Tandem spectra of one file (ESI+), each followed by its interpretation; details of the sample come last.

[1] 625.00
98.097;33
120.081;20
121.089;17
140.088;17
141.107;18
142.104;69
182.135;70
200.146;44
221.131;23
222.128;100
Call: Reads as inorganic or metal-containing ion. This scan alone may not settle the call. Confidence 0.78. Retention time: 143 s.

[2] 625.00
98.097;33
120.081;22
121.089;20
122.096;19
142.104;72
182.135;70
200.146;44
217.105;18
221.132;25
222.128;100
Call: Reads as inorganic or metal-containing ion. This scan alone may not settle the call. Confidence 0.78. Retention time: 143 s.

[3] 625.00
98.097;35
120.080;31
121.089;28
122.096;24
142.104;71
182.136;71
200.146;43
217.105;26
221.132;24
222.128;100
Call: Reads as inorganic or metal-containing ion. This scan alone may not settle the call. Confidence 0.78. Retention time: 144 s.

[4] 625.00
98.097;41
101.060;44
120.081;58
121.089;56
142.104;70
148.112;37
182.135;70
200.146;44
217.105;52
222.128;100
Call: Reads as inorganic or metal-containing ion. This scan alone may not settle the call. Confidence 0.78. Retention time: 144 s.

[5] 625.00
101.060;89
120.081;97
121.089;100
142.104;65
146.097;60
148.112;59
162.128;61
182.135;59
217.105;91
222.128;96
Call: Reads as inorganic or metal-containing ion. This scan alone may not settle the call. Confidence 0.78. Retention time: 144 s.

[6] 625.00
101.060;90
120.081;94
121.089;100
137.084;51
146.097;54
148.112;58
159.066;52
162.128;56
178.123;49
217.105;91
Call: Reads as inorganic or metal-containing ion. This scan alone may not settle the call. Confidence 0.78. Retention time: 144 s.

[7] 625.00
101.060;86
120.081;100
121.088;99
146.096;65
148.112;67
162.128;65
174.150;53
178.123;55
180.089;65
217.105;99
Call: Reads as inorganic or metal-containing ion. This scan alone may not settle the call. Confidence 0.78. Retention time: 145 s.

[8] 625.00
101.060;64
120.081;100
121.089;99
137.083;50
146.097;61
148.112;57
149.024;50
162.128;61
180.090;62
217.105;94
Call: Reads as inorganic or metal-containing ion. This scan alone may not settle the call. Confidence 0.78. Retention time: 145 s.

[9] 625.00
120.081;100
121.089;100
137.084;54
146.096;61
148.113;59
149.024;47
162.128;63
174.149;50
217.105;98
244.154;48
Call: Reads as inorganic or metal-containing ion. This scan alone may not settle the call. Confidence 0.78. Retention time: 145 s.

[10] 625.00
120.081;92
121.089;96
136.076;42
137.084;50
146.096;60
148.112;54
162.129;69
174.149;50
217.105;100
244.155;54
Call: Reads as inorganic or metal-containing ion. This scan alone may not settle the call. Confidence 0.78. Retention time: 146 s.

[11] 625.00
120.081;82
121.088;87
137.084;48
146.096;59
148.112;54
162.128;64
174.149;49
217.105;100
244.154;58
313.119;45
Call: Reads as inorganic or metal-containing ion. This scan alone may not settle the call. Confidence 0.78. Retention time: 146 s.

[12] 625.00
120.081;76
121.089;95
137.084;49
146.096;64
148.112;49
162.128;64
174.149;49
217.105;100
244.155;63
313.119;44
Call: Reads as inorganic or metal-containing ion. This scan alone may not settle the call. Confidence 0.78. Retention time: 146 s.

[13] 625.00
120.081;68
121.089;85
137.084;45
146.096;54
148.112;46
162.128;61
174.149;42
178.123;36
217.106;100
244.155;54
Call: Reads as inorganic or metal-containing ion. This scan alone may not settle the call. Confidence 0.78. Retention time: 146 s.

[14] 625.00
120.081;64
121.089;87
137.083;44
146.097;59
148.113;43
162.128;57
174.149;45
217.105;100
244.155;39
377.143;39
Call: Reads as inorganic or metal-containing ion. This scan alone may not settle the call. Confidence 0.78. Retention time: 147 s.

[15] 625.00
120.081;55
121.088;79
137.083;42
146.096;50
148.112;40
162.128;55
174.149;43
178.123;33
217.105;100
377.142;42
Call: Reads as inorganic or metal-containing ion. This scan alone may not settle the call. Confidence 0.78. Retention time: 147 s.

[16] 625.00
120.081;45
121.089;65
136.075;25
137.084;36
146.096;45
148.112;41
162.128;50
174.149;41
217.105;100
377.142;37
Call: Reads as inorganic or metal-containing ion. This scan alone may not settle the call. Confidence 0.78. Retention time: 147 s.

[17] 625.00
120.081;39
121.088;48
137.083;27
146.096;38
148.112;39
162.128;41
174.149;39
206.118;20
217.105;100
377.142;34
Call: Reads as inorganic or metal-containing ion. This scan alone may not settle the call. Confidence 0.78. Retention time: 147 s.

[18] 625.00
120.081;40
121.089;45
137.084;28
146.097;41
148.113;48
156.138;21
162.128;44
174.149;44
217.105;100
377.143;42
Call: Reads as inorganic or metal-containing ion. This scan alone may not settle the call. Confidence 0.78. Retention time: 148 s.

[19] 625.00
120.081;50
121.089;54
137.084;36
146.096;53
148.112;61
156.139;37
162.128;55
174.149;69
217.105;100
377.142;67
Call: Reads as inorganic or metal-containing ion. This scan alone may not settle the call. Confidence 0.78. Retention time: 148 s.

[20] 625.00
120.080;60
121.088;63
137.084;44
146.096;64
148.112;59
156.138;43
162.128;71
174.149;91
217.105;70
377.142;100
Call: Reads as inorganic or metal-containing ion. This scan alone may not settle the call. Confidence 0.78. Retention time: 148 s.

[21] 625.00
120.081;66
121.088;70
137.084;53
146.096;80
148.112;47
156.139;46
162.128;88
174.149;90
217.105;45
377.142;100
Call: Reads as inorganic or metal-containing ion. This scan alone may not settle the call. Confidence 0.78. Retention time: 149 s.

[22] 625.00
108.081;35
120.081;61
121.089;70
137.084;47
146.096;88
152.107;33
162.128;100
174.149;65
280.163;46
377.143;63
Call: Reads as inorganic or metal-containing ion. This scan alone may not settle the call. Confidence 0.78. Retention time: 149 s.

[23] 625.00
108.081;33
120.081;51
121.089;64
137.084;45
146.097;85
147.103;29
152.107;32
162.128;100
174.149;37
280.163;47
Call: Reads as inorganic or metal-containing ion. This scan alone may not settle the call. Confidence 0.78. Retention time: 149 s.

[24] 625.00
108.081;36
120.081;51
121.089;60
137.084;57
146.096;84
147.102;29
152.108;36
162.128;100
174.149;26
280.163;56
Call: Reads as inorganic or metal-containing ion. This scan alone may not settle the call. Confidence 0.78. Retention time: 149 s.

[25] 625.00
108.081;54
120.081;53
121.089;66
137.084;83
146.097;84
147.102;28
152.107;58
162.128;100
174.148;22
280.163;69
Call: Reads as inorganic or metal-containing ion. This scan alone may not settle the call. Confidence 0.78. Retention time: 150 s.

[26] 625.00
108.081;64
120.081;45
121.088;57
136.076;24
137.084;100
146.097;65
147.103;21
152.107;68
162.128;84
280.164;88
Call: Reads as inorganic or metal-containing ion. This scan alone may not settle the call. Confidence 0.78. Retention time: 150 s.

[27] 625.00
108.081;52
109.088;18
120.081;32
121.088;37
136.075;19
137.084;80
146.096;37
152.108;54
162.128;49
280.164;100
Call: Reads as inorganic or metal-containing ion. This scan alone may not settle the call. Confidence 0.78. Retention time: 150 s.

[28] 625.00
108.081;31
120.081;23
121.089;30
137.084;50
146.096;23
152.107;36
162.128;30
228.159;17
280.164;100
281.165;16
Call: Reads as inorganic or metal-containing ion. This scan alone may not settle the call. Confidence 0.78. Retention time: 151 s.

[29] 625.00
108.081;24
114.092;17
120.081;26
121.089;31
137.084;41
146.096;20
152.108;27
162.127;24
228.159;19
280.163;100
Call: Reads as inorganic or metal-containing ion. This scan alone may not settle the call. Confidence 0.78. Retention time: 151 s.

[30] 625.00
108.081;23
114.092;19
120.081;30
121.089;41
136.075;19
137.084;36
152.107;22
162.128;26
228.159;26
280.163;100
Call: Reads as inorganic or metal-containing ion. This scan alone may not settle the call. Confidence 0.78. Retention time: 151 s.

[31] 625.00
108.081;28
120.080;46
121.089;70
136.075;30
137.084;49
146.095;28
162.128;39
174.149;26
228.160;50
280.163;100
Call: Reads as inorganic or metal-containing ion. This scan alone may not settle the call. Confidence 0.78. Retention time: 151 s.

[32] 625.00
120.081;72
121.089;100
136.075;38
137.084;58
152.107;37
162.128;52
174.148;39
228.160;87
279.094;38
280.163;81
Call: Reads as inorganic or metal-containing ion. This scan alone may not settle the call. Confidence 0.78. Retention time: 152 s.

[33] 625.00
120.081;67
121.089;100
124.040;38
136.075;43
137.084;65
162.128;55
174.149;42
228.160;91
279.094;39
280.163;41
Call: Reads as inorganic or metal-containing ion. This scan alone may not settle the call. Confidence 0.78. Retention time: 152 s.

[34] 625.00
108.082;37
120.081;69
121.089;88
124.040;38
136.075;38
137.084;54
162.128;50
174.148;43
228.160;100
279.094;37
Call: Reads as inorganic or metal-containing ion. This scan alone may not settle the call. Confidence 0.78. Retention time: 152 s.

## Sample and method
Source given for the study: cover crops
Sample: material: root exudate; setting: hydroponic; method: UPLC T3 column, positive mode, Q-TOF DIA
Project: CoverCrop RootExudates LCMS/MS DIA
Accession: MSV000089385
